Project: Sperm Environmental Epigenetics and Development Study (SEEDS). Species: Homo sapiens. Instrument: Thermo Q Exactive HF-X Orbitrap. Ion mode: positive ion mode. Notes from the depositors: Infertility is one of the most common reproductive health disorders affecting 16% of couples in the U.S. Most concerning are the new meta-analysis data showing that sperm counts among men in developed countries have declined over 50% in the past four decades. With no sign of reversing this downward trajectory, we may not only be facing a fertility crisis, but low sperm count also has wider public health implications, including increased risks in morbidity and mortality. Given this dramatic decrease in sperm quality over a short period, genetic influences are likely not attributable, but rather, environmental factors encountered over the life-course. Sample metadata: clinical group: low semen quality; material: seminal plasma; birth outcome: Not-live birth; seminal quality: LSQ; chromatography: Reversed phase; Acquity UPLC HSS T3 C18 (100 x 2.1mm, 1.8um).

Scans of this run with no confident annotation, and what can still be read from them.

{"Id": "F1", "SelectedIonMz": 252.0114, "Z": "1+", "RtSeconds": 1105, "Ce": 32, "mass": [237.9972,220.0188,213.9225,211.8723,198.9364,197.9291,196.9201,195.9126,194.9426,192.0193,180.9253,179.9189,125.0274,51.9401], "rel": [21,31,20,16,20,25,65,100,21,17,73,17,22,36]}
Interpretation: Likely inorganic or metal-containing ion.

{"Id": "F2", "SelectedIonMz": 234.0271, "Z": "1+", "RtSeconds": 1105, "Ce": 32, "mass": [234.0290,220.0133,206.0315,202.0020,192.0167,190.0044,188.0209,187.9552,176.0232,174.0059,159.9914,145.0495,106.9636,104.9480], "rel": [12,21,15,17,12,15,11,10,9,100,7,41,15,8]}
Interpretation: Precursor loses C2H4O2 to 174.0059. Ranked ion formulas (unconfirmed): C6H9N3O5P+, score 0.32. The spectrum may be mixed.

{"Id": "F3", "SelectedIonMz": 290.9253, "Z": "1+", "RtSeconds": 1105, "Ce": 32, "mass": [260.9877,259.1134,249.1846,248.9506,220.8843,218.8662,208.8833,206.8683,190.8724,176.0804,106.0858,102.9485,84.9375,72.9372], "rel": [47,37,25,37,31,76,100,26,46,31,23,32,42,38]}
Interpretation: Likely inorganic or metal-containing ion. The spectrum may be mixed.

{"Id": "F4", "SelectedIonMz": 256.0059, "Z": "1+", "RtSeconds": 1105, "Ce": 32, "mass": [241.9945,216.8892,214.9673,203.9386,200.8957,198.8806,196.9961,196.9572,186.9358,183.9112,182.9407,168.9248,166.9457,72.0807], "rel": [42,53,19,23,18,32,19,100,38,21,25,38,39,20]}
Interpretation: Likely inorganic or metal-containing ion.

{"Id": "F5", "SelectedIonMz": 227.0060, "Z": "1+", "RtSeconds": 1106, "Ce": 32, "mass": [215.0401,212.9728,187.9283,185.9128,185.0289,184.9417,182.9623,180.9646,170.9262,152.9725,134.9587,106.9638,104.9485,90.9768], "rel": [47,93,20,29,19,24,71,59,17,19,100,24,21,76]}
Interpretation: Likely inorganic or metal-containing ion. The spectrum may be mixed.

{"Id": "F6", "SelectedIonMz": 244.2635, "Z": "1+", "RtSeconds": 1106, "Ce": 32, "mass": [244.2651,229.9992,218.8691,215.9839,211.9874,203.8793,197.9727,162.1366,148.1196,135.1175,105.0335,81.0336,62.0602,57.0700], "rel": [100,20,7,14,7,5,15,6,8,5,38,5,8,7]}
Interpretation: Tentative composition C15H34NO+. The spectrum may be mixed.

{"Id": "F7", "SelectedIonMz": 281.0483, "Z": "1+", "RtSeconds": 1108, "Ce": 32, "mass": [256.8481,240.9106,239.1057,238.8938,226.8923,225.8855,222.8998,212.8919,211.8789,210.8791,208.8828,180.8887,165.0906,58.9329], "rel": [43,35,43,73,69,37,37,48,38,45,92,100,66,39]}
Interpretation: Likely inorganic or metal-containing ion.

{"Id": "F8", "SelectedIonMz": 478.3293, "Z": "1+", "RtSeconds": 1108, "Ce": 32, "mass": [478.3293,419.2559,184.0738,181.0257,163.0157,125.0001,95.0854,86.0965,81.0702,71.0857,71.0728,57.0700], "rel": [100,13,6,4,19,14,3,44,2,3,4,3], "ion": ["precursor","C21H40O6P+ loss of C3H9N","C5H15NO4P+","C5H10O5P+","C5H8O4P+","C2H6O4P+","C7H11+","C5H12N+","C6H9+","C5H11+","","C4H9+"]}
Interpretation: Probably LPC 16:0, C24H50NO7P, as [M+H-H2O]+.

{"Id": "F9", "SelectedIonMz": 814.5730, "Z": "1+", "RtSeconds": 1111, "Ce": 32, "mass": [756.5479,755.4981,631.5046,599.4953,186.0791,185.0767,184.0734,146.9821,124.9997,95.0852,86.0965,85.1015,71.0857,57.0702], "rel": [12,56,33,11,12,20,100,82,10,7,51,14,18,19], "ion": ["C46H77O6P+•","C43H73NaO7P+ loss of C3H9N","","","","","","C2H5NaO4P+","","C7H11+","C5H12N+","C6H13+","C5H11+","C4H9+"]}
Interpretation: Tentative composition C46H82NNaO7P+. Class: Glycerophospholipids. A better scan would help confirm this.

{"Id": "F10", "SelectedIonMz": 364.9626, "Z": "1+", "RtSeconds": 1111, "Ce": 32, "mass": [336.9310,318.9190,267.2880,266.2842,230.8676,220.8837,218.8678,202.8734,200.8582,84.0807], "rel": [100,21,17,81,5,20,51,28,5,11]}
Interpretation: Likely inorganic or metal-containing ion.

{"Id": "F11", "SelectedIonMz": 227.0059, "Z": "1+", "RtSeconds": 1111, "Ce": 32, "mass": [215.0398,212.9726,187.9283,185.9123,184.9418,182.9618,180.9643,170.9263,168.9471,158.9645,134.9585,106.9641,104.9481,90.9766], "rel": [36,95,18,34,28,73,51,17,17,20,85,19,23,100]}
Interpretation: Likely inorganic or metal-containing ion. The spectrum may be mixed.

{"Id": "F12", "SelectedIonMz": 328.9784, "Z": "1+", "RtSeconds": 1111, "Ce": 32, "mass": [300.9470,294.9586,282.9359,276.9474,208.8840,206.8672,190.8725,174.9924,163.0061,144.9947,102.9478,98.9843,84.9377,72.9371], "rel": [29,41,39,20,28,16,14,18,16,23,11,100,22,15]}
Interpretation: Likely inorganic or metal-containing ion.

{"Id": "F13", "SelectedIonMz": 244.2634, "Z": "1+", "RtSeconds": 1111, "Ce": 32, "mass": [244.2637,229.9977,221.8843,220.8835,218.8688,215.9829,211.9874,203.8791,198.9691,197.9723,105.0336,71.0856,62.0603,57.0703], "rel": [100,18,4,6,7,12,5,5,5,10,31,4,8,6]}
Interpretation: C15H34NO+; most likely C15H33NO as [M+H]+. No structure assigned. The spectrum may be mixed.

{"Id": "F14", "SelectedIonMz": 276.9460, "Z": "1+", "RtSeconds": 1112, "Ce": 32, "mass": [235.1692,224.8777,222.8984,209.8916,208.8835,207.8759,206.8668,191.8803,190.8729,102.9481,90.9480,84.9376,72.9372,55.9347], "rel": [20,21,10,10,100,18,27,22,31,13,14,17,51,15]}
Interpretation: Likely inorganic or metal-containing ion.

{"Id": "F15", "SelectedIonMz": 253.1408, "Z": "1+", "RtSeconds": 1112, "Ce": 32, "mass": [253.1419,228.8942,221.1142,211.8820,210.8840,197.1179,196.9145,179.1074,175.0066,141.0551,98.9843,87.0806,85.0647,74.9374], "rel": [100,9,8,9,25,54,8,8,10,18,25,55,8,28], "ion": ["precursor","","C11H18NaO3+ loss of CH4O","","","C11H17O3+ loss of CH5NaO","","C11H15O2+ loss of CH7NaO2","","C7H9O3+","","C5H11O+","C5H9O+",""]}
Interpretation: Tentative composition C12H22NaO4+. The call may need more than this one scan. The spectrum may be mixed.

{"Id": "F16", "SelectedIonMz": 774.5440, "Z": "1+", "RtSeconds": 1112, "Ce": 32, "mass": [774.5396,731.4869,390.2731,385.2733,184.0737,164.0090,120.9661,105.0702,95.0856,93.0700,91.0542,81.0700,79.0545,67.0544], "rel": [16,17,31,100,86,51,59,17,21,22,22,22,18,21], "ion": ["precursor","C42H70NO7P+•","","C25H37O3+","C5H15NO4P+","","","C8H9+","C7H11+","C7H9+","C7H7+","C6H9+","C6H7+","C5H7+"]}
Interpretation: Ion formula C45H77NO7P+; adduct and structure open. Class: Glycerophospholipids. A better scan would help confirm this. The spectrum may be mixed.

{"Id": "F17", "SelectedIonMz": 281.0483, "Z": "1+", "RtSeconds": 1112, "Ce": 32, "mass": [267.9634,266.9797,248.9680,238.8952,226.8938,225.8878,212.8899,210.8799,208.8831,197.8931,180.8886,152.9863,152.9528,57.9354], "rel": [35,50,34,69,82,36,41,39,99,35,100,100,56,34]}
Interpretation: Likely inorganic or metal-containing ion.

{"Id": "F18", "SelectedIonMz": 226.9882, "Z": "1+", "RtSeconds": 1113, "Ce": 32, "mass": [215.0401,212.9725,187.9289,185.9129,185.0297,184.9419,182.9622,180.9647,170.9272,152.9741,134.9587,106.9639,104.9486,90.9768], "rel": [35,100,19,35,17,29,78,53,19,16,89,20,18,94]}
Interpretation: Likely inorganic or metal-containing ion. The spectrum may be mixed.

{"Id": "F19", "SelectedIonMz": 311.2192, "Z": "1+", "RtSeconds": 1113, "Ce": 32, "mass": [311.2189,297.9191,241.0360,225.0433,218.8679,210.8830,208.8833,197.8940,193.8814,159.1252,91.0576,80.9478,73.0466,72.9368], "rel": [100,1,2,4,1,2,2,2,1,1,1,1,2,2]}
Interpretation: Probably not a sample metabolite as such: magnesium adduct ion, MgC18H32ONa+. A better scan would help confirm this.

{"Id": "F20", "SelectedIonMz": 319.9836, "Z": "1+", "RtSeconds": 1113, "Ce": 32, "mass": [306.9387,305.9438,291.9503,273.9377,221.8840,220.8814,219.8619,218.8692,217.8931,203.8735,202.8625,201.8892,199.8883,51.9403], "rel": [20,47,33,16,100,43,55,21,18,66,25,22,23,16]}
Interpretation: Likely inorganic or metal-containing ion.

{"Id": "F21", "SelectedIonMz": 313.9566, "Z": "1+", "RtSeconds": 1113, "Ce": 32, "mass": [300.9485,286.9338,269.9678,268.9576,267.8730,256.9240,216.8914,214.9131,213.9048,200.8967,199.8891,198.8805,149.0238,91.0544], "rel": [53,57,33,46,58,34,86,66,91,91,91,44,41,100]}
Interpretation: Likely inorganic or metal-containing ion.

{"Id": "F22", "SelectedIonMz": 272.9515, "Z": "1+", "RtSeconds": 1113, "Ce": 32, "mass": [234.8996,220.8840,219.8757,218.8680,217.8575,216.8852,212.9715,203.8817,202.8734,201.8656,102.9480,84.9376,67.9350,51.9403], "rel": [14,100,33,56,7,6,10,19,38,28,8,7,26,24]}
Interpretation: Likely inorganic or metal-containing ion. The spectrum may be mixed.

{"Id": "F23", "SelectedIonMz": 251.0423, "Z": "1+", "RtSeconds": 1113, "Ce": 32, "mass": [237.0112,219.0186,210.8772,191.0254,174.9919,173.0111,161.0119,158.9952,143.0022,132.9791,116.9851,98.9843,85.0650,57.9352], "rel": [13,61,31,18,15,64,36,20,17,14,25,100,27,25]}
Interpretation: Fragments with one fitting formula: 85.0650 C5H9O+. The spectrum may be mixed.

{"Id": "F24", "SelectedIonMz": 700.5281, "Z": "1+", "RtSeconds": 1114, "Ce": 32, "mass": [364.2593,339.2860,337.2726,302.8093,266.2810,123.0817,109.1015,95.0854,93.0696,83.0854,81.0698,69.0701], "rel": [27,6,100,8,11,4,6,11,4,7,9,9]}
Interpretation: Ion formula C39H75NO7P+; adduct and structure open.

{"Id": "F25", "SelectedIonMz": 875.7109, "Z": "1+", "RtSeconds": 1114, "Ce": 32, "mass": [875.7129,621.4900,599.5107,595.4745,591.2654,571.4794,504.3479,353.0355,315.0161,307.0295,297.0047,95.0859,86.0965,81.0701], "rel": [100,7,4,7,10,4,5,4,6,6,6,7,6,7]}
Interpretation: Fragments with one fitting formula: 95.0859 C7H11+, 86.0965 C5H12N+, 81.0701 C6H9+.

{"Id": "F26", "SelectedIonMz": 772.5255, "Z": "1+", "RtSeconds": 1114, "Ce": 32, "mass": [772.5233,729.4846,631.5067,463.2226,184.0737,176.9924,164.0084,145.9972,120.9663,95.0856,93.0700,91.0548,81.0700,67.0544], "rel": [38,44,32,16,30,10,100,14,87,20,11,10,16,14], "ion": ["precursor","C41H71NaO7P+ loss of C2H5N","","C23H37NaO6P+","","C3H7NaO5P+","C2H8NNaO4P+","C2H6NNaO3P+","","C7H11+","C7H9+","C7H7+","C6H9+","C5H7+"]}
Interpretation: Tentative composition C43H76NNaO7P+. Class: Glycerophospholipids.

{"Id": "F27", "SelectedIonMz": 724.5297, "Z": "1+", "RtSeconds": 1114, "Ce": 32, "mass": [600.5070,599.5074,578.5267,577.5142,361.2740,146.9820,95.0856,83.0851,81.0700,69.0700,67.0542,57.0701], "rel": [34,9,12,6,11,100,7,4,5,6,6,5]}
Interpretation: Tentative composition C41H75NO7P+. Much of the strong signal is not assigned to this ion.

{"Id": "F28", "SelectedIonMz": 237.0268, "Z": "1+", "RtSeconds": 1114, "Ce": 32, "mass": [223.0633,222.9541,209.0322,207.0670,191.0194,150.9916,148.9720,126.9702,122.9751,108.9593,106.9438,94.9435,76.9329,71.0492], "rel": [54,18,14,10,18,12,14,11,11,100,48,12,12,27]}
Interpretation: Fragments with one fitting formula: 71.0492 C4H7O+. The spectrum may be mixed.

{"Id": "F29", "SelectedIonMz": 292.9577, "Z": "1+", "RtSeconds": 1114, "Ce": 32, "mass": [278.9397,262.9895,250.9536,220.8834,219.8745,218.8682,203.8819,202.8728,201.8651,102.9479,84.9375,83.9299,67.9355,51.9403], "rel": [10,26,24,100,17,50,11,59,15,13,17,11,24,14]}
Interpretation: Likely inorganic or metal-containing ion.
